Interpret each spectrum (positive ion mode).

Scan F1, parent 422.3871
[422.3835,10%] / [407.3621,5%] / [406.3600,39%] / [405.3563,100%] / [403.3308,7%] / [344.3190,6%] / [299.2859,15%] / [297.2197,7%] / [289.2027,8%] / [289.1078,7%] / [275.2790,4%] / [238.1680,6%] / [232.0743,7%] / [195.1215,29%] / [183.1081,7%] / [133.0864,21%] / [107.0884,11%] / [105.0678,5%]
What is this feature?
Tentative composition C23H52NO5+. A better scan would help confirm this. Confidence 0.71. Retention time: 7.6 min.
Ranked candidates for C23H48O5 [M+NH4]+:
- 2-[2-[2-(2-pentadecoxyethoxy)ethoxy]ethoxy]ethanol, CCCCCCCCCCCCCCCOCCOCCOCCOCCO: 24%
- other: 76%
Annotated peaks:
- 422.3835: C23H52NO5+ precursor
- 405.3563: C23H49O5+
- 195.1215: C8H19O5+

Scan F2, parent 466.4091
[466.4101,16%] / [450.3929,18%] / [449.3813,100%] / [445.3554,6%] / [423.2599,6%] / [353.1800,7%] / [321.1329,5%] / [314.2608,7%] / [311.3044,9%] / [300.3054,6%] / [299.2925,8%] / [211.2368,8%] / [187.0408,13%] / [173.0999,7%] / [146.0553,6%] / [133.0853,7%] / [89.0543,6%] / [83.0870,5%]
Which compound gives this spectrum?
Ion C25H56NO6+, likely [M+NH4]+ of C25H52O6; structure open. A better scan would help confirm this. Confidence 0.75. Retention time: 7.5 min.
Ranked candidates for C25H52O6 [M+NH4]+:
- CCCCCCCCCCCCCCCOCCOCCOCCOCCOCCO: 35%
- CC(C)CCCC(C)CCCC(C)CCOCCOCCOCCOCCOCCO: 3%
- other: 62%
Annotated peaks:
- 466.4101: C25H56NO6+ precursor
- 449.3813: C25H53O6+

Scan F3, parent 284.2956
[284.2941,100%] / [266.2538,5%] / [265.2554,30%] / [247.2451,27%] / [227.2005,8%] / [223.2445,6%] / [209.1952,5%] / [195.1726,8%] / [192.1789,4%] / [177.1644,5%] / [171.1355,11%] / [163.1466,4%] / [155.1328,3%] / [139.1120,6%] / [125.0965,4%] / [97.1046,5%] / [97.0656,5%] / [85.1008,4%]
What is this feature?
Composition C18H38NO+; not identified further. A better scan would help confirm this. Retention time: 7.7 min.

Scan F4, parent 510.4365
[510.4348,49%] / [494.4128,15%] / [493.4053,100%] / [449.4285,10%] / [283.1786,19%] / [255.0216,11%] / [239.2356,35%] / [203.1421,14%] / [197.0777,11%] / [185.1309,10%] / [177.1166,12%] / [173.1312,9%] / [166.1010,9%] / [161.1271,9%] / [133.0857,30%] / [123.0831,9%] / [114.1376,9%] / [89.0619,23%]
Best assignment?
Composition C27H60NO7+; not identified further. A better scan would help confirm this. Retention time: 7.5 min.

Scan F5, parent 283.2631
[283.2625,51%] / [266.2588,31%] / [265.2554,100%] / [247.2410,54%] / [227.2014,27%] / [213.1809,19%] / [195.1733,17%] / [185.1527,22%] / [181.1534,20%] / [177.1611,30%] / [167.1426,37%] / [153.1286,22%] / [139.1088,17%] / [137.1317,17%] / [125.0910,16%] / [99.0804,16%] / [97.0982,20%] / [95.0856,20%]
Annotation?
Composition C18H35O2+; not identified further. A better scan would help confirm this. Retention time: 7.6 min.

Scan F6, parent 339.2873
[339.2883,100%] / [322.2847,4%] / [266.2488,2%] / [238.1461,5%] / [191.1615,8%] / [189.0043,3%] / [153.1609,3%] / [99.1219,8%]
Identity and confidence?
Tentative composition C21H39O3+. A better scan would help confirm this. Retention time: 7.6 min.

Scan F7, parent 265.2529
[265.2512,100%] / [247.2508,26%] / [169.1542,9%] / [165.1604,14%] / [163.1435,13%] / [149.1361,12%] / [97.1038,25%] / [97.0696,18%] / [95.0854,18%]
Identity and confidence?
Composition C18H33O+; not identified further. A better scan would help confirm this. Retention time: 7.6 min.

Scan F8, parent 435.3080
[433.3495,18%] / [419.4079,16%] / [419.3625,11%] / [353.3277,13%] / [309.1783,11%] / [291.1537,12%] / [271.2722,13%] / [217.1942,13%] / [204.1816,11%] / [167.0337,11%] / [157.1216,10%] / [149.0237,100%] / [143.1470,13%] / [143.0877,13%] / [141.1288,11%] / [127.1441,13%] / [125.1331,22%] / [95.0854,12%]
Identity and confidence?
Tentative composition C26H43O5+. A better scan would help confirm this. Confidence 0.81. Retention time: 7.4 min.
Annotated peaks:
- 217.1942: C16H25+
- 167.0337: C8H7O4+
- 157.1216: C9H17O2+
- 149.0237: C8H5O3+
- 125.1331: C9H17+
- 95.0854: C7H11+

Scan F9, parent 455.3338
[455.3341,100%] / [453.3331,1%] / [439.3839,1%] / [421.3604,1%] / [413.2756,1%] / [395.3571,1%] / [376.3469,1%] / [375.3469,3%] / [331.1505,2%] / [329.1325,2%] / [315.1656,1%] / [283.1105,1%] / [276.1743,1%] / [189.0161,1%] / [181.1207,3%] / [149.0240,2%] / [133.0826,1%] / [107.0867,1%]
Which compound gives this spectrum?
Tentative composition C24H48NaO6+. Another ion of the same compound would help confirm this. Retention time: 7.5 min.

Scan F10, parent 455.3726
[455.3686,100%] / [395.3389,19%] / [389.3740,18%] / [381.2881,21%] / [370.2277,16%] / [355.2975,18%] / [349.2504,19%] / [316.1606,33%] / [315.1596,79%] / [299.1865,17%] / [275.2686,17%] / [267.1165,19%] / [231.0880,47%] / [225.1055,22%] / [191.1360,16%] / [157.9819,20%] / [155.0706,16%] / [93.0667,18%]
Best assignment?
Tentative composition C27H51O5+. Another ion of the same compound would help confirm this. Retention time: 7.7 min.

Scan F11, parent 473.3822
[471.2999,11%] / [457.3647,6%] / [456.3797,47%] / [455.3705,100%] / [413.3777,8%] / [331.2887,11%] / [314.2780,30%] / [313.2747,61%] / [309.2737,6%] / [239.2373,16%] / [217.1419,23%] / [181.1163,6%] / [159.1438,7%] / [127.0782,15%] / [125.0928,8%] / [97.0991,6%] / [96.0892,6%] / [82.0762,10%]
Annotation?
Tentative composition C27H53O6+. A better scan would help confirm this. Confidence 0.85. Retention time: 7.7 min.
Annotated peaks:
- 455.3705: C27H51O5+
- 313.2747: C19H37O3+
- 239.2373: C16H31O+
- 217.1419: C11H21O4+

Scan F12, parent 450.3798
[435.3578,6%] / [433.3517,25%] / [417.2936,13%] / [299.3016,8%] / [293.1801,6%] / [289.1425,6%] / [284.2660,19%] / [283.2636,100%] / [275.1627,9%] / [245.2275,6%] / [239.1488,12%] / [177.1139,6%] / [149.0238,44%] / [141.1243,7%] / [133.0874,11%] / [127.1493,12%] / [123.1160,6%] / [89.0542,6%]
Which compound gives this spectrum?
Tentative composition C24H52NO6+. Much of the strong signal is not assigned to this ion. Retention time: 7.5 min.

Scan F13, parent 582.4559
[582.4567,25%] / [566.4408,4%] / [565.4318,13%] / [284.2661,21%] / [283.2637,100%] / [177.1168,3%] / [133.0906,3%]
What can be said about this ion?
Likely CCCCCCCCCCCCCCCC(=O)OCCOCCOCCOCCOCCOCCOCCO or a close isomer (C30H60O9, [M+NH4]+). Likely class: Fatty Acyls. Confidence 0.75. Retention time: 7.5 min.
Ranked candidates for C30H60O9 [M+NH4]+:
- CCCCCCCCCCCCCCCC(=O)OCCOCCOCCOCCOCCOCCOCCO: 75%
- other: 25%
Annotated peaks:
- 582.4567: C30H64NO9+ precursor
- 565.4318: C30H61O9+
- 283.2637: C18H35O2+

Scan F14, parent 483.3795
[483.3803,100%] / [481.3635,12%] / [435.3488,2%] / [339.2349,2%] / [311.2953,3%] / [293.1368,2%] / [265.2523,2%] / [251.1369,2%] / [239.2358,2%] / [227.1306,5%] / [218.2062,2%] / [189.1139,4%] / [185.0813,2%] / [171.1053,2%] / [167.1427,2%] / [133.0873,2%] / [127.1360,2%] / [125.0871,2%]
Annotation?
Candidate ion formulas, none certain: C27H51N2O5+ (71% of fragment height). Retention time: 7.6 min.

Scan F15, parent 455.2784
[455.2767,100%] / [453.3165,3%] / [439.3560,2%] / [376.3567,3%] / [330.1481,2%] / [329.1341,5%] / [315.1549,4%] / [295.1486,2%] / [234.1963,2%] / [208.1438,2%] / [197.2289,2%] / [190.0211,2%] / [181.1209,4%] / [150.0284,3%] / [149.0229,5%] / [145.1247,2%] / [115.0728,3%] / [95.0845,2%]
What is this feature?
Tentative composition C26H40NaO5+. Another ion of the same compound would help confirm this. Retention time: 7.6 min.

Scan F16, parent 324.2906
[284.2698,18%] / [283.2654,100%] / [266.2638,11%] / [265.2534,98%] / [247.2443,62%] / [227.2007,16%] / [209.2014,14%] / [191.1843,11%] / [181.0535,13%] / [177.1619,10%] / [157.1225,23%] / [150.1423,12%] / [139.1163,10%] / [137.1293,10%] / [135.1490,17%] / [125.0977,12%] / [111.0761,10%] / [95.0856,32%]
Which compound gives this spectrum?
Composition C20H38NO2+; not identified further. A better scan would help confirm this. Retention time: 7.6 min.

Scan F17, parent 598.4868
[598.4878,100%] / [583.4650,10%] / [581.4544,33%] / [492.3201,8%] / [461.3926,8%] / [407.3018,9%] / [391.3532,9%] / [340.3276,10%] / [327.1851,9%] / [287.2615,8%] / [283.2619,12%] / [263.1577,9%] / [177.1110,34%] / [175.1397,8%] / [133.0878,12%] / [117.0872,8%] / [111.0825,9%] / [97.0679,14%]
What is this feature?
Tentative composition C31H68NO9+. A better scan would help confirm this. Retention time: 7.5 min.

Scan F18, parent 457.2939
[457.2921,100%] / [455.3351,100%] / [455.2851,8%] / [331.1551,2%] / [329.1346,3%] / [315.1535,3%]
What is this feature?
Tentative composition C26H42NaO5+. Another ion of the same compound would help confirm this. Retention time: 7.5 min.

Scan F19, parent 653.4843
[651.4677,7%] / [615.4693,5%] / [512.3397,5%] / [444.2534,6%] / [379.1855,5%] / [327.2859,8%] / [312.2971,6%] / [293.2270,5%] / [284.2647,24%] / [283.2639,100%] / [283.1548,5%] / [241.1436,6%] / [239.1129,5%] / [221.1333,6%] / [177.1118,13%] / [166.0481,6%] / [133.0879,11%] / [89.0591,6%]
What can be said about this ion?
Tentative composition C34H69O11+. Confidence 0.60. Retention time: 7.4 min.
Annotated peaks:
- 293.2270: C22H29+
- 283.2639: C18H35O2+
- 283.1548: C15H23O5+
- 241.1436: C13H21O4+
- 239.1129: C9H19O7+
- 221.1333: C17H17+
- 177.1118: C8H17O4+
- 89.0591: C4H9O2+

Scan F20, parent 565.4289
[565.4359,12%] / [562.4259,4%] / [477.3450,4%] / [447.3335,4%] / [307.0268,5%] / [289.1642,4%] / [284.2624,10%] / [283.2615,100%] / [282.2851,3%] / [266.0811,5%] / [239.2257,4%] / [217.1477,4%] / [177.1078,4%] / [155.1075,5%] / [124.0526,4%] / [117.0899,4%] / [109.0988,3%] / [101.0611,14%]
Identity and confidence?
Tentative composition C30H61O9+. Confidence 0.57. Retention time: 7.5 min.
Ranked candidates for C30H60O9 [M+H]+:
- C=C(COCCOCCOCCOCCOCCOCCO)OCOCCCCCCCCCCCCCC: 10%
- CCCCCCCCCCCCCCCC(=O)OCCOCCOCCOCCOCCOCCOCCO: 6%
- other: 84%
Annotated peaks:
- 565.4359: C30H61O9+ precursor
- 447.3335: C24H47O7+
- 283.2615: C18H35O2+
- 155.1075: C9H15O2+
- 117.0899: C6H13O2+

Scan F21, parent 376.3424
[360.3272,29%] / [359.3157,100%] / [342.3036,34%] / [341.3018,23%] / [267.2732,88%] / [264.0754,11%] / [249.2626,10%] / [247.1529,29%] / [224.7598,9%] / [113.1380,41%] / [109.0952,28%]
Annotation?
Tentatively the lipid MG 18:0 (C21H42O4, [M+NH4]+). Much of the strong signal is not assigned to this ion. Retention time: 7.7 min.

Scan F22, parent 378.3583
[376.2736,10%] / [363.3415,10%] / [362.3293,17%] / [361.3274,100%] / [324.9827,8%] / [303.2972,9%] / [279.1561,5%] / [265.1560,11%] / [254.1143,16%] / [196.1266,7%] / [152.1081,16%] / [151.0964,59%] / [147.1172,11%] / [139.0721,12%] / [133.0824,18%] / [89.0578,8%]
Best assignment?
Composition C21H48NO4+; not identified further. A better scan would help confirm this. Retention time: 7.6 min.

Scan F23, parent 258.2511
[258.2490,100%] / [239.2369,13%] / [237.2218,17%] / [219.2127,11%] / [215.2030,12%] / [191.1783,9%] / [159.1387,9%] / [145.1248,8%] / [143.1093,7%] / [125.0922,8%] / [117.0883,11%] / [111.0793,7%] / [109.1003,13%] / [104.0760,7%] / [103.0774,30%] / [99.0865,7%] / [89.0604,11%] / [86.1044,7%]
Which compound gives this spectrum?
Not annotated. Retention time: 7.5 min.

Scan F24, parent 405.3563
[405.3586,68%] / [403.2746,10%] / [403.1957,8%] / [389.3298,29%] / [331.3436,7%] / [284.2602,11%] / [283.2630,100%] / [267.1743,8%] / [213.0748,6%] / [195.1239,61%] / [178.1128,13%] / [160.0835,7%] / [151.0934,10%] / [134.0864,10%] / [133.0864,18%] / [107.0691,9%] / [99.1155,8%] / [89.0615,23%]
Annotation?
Composition C23H49O5+; not identified further. A better scan would help confirm this. Retention time: 7.6 min.

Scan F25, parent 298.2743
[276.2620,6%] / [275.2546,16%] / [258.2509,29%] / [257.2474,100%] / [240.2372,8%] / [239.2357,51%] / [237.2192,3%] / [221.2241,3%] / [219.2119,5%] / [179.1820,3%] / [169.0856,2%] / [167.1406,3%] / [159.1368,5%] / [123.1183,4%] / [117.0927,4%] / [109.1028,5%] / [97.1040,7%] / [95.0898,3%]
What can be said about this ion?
Composition C18H36NO2+; not identified further. A better scan would help confirm this. Confidence 0.94. Retention time: 7.5 min.
Annotated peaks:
- 257.2474: C16H33O2+
- 239.2357: C16H31O+
- 219.2119: C16H27+
- 159.1368: C9H19O2+

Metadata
Species: Homo sapiens
MS platform: maXis
Preparation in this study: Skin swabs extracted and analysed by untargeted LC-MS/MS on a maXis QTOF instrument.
Material: skin swab
Clinical group: healthy
Study: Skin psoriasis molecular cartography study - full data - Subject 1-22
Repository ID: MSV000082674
